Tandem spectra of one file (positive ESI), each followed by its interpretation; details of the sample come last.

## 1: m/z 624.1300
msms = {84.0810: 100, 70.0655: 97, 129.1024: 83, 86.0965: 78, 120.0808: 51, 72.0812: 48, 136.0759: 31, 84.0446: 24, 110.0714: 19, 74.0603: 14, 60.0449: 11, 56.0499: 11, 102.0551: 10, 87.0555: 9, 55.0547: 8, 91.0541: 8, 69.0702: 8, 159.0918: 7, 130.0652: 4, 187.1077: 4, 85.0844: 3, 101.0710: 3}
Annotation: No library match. No formula scored well. Low-mass fragments fit 159.0918 C10H11N2+, 136.0759 C8H10NO+, 129.1024 C6H13N2O+, 120.0808 C8H10N+, 110.0714 C5H8N3+, 102.0551 C4H8NO2+, 91.0541 C7H7+, 87.0555 C3H7N2O+, 86.0965 C5H12N+, 84.0810 C5H10N+, 84.0446 C4H6NO+, 74.0603 C3H8NO+, 72.0812 C4H10N+, 70.0655 C4H8N+, 69.0702 C5H9+, 60.0449 C2H6NO+, 56.0499 C3H6N+, 55.0547 C4H7+. Often a marker: 136.0759 (tyrosine immonium), 120.0808 (phenylalanine immonium), 110.0714 (histidine immonium); isomers are possible. RT 3.6 min.

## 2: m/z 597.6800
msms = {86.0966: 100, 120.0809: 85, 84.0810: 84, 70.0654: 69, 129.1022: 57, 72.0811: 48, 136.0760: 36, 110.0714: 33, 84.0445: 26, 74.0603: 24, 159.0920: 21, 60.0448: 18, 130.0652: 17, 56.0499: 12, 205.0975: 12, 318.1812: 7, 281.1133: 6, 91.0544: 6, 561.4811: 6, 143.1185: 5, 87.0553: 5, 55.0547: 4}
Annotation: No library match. No formula scored well. Low-mass fragments fit 159.0920 C10H11N2+, 143.1185 C7H15N2O+, 136.0760 C8H10NO+, 130.0652 C9H8N+, 129.1022 C6H13N2O+, 120.0809 C8H10N+, 110.0714 C5H8N3+, 91.0544 C7H7+, 86.0966 C5H12N+, 84.0810 C5H10N+, 84.0445 C4H6NO+, 74.0603 C3H8NO+, 72.0811 C4H10N+, 70.0654 C4H8N+, 60.0448 C2H6NO+, 56.0499 C3H6N+. Often a marker: 159.0920 (tryptophan immonium), 136.0760 (tyrosine immonium), 130.0652 (indole methylene); isomers are possible. RT 3.5 min.

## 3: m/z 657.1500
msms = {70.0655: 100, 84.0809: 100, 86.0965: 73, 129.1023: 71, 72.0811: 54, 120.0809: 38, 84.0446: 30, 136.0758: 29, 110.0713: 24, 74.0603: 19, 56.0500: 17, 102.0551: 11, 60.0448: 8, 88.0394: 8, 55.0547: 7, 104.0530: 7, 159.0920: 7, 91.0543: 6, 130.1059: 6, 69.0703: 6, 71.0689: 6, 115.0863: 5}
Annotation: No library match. No formula scored well. Low-mass fragments fit 159.0920 C10H11N2+, 136.0758 C8H10NO+, 129.1023 C6H13N2O+, 120.0809 C8H10N+, 115.0863 C5H11N2O+, 110.0713 C5H8N3+, 102.0551 C4H8NO2+, 91.0543 C7H7+, 88.0394 C3H6NO2+, 86.0965 C5H12N+, 84.0809 C5H10N+, 84.0446 C4H6NO+, 74.0603 C3H8NO+, 72.0811 C4H10N+, 70.0655 C4H8N+, 69.0703 C5H9+, 60.0448 C2H6NO+, 56.0500 C3H6N+, 55.0547 C4H7+. Often a marker: 136.0758 (tyrosine immonium), 120.0809 (phenylalanine immonium), 110.0713 (histidine immonium); isomers are possible. RT 3.6 min.

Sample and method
Organism or sample type: Mus musculus
Instrument: Q Exactive
Run details: extract: methanol-water (1:1); material: jejunum; method: reverse phase C18, positive ESI, Q Exactive
Project: ABX 3D Mouse Plates 1-16
MassIVE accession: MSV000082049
